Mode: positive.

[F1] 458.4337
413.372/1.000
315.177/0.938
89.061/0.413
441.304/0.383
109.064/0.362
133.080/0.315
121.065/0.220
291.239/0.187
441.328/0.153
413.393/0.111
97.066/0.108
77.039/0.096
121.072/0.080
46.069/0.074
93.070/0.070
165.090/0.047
Low-mass fragments fit 97.066 C6H9O+, 89.061 C4H9O2+. Possible markers: 89.061 (polyethylene glycol unit). tR 648 s.

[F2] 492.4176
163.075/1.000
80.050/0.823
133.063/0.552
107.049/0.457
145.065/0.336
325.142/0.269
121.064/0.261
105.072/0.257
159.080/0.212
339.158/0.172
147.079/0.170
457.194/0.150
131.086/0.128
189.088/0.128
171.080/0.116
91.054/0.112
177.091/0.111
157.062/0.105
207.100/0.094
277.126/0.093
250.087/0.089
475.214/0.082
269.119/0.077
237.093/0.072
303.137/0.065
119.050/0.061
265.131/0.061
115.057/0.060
Low-mass fragments fit 131.086 C10H11+, 80.050 C5H6N+. tR 648 s.

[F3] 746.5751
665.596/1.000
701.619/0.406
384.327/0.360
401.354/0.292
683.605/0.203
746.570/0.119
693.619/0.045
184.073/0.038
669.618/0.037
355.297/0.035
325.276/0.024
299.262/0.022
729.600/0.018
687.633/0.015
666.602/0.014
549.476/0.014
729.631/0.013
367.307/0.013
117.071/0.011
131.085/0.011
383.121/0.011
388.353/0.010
Tentatively the lipid PC 33:1 (C41H80NO8P, [M+H]+). A better scan would help confirm this. Confidence 0.68. tR 649 s.

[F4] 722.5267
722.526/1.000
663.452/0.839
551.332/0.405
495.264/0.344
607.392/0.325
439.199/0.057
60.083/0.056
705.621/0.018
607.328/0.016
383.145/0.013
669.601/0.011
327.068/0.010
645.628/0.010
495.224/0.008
Tentative formulas, best first: C38H78NO7P2+ 0.23. Precursor loses C3H9N to 663.452. tR 650 s.

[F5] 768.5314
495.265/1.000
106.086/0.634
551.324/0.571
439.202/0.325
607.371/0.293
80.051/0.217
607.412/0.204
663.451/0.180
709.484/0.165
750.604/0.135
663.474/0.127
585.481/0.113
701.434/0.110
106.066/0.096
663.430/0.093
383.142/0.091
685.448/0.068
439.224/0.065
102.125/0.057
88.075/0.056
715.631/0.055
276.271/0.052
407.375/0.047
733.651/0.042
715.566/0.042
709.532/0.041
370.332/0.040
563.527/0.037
Low-mass fragments fit 106.086 C4H12NO2+, 106.066 C7H8N+, 88.075 C4H10NO+, 80.051 C5H6N+. tR 651 s.

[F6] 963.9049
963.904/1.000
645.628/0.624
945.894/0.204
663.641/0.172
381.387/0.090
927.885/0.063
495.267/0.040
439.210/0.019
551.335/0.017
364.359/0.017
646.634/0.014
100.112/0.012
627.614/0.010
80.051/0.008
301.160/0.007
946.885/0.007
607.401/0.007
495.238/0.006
Precursor loses H2O to 945.894, 2 H2O to 927.885. tR 652 s.

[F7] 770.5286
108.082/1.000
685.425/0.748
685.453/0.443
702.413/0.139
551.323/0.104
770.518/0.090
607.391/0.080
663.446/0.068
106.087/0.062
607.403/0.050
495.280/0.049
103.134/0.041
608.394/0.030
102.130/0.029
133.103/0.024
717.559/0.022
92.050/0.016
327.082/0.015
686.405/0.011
Low-mass fragments fit 108.082 C7H10N+, 106.087 C4H12NO2+. tR 653 s.

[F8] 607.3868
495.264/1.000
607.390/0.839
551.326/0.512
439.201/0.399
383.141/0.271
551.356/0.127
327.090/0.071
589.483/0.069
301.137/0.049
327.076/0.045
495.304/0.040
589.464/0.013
Likely formula C38H55O4P ([M+H]+, ion C38H56O4P+). Confidence 0.86. tR 654 s.
Structure candidates for C38H55O4P [M+H]+, most likely first: CC(C)(C)c1ccc(OP(=O)(Oc2ccc(C(C)(C)C)cc2C(C)(C)C)Oc2ccc(C(C)(C)C)cc2C(C)(C)C)cc1 (in silico) (16%); (2-tert-butylphenyl) bis(2,4-ditert-butylphenyl) phosphate, CC(C)(C)c1ccc(OP(=O)(Oc2ccccc2C(C)(C)C)Oc2ccc(C(C)(C)C)cc2C(C)(C)C)c(C(C)(C)C)c1 (4%); something else (80%)

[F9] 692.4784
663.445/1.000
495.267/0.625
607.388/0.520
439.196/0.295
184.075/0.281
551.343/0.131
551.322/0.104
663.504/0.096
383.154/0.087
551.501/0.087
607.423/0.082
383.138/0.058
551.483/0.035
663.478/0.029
Tentative formulas, best first: C36H70NO9S+ 0.14. tR 654 s.

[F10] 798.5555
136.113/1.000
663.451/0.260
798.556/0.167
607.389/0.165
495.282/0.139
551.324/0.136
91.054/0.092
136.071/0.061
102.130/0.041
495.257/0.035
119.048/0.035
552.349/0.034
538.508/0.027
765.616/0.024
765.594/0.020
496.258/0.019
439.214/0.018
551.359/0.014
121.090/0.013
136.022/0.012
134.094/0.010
Low-mass fragments fit 136.113 C9H14N+, 91.054 C7H7+. tR 654 s.

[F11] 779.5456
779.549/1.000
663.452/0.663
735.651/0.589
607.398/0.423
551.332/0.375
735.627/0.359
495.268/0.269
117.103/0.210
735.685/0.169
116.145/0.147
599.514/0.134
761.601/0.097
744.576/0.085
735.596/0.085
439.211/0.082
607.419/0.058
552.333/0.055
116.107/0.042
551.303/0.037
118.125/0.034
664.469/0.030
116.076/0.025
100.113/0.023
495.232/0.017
Low-mass fragments fit 117.103 C5H13N2O+, 116.145 C7H18N+. tR 655 s.

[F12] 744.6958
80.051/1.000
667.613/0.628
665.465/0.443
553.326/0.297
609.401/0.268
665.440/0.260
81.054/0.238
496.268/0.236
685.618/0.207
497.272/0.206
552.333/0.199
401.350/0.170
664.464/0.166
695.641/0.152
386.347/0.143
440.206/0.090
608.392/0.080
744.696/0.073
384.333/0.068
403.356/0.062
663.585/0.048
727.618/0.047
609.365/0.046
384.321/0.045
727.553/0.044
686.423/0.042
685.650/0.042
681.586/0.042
Precursor loses C3H9N to 685.618. Low-mass fragments fit 80.051 C5H6N+. tR 655 s.

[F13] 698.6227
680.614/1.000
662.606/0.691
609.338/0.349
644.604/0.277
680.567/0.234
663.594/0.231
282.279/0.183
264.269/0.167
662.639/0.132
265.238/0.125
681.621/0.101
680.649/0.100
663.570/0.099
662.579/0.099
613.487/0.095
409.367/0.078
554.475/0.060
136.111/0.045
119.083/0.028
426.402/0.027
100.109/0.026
Ion formula probably C42H84NO6+. A better scan would help confirm this. Confidence 0.75. tR 657 s.

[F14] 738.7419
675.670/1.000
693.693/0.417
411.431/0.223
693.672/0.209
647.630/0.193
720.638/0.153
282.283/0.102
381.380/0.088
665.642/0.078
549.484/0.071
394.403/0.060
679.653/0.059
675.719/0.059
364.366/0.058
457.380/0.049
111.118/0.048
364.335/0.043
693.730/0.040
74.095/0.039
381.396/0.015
Tentative formulas, best first: C51H96NO+ 0.09. tR 657 s.

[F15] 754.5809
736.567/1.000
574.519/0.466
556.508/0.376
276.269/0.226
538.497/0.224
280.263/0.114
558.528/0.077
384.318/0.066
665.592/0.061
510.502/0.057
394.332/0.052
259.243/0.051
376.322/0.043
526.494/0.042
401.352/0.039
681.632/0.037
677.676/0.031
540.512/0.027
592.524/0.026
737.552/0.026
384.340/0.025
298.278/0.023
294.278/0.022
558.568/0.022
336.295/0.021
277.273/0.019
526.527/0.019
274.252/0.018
Likely the lipid HexCer 37:3;O3 (C43H79NO9, [M+H]+). A better scan would help confirm this. Confidence 0.81. tR 660 s.

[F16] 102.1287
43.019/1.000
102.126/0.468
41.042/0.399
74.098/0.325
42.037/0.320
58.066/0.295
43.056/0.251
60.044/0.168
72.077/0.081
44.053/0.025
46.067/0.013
Fragment formulas: 74.098 C4H12N+, 58.066 C3H8N+, 43.056 C3H7+. Likely formula C6H15N ([M+H]+, ion C6H16N+). Much of the strong signal is not assigned to this ion. tR 661 s.

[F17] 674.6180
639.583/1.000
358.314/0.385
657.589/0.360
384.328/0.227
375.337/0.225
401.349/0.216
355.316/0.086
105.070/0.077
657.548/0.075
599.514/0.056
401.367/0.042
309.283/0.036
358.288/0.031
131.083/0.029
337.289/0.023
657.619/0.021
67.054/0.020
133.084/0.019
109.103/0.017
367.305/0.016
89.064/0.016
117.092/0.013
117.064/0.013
Ion formula probably C42H80N3O3+. This ion alone may not settle the call. Confidence 0.69. tR 661 s.

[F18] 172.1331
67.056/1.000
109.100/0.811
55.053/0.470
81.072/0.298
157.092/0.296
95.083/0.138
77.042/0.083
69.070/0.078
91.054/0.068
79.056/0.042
Low-mass fragments fit 69.070 C5H9+, 55.053 C4H7+. tR 663 s.

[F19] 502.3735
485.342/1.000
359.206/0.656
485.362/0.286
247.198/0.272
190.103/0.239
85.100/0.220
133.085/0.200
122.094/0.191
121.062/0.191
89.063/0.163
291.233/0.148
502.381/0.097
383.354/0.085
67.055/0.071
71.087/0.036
Low-mass fragments fit 85.100 C6H13+, 67.055 C5H7+. tR 666 s.

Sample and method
Source given for the study: unidentified soil organisms
MS platform: TripleTOF 5600
Method: positive mode, TripleTOF 5600
Material: soil
Data set: Nitrogen deposition soil samples
Accession: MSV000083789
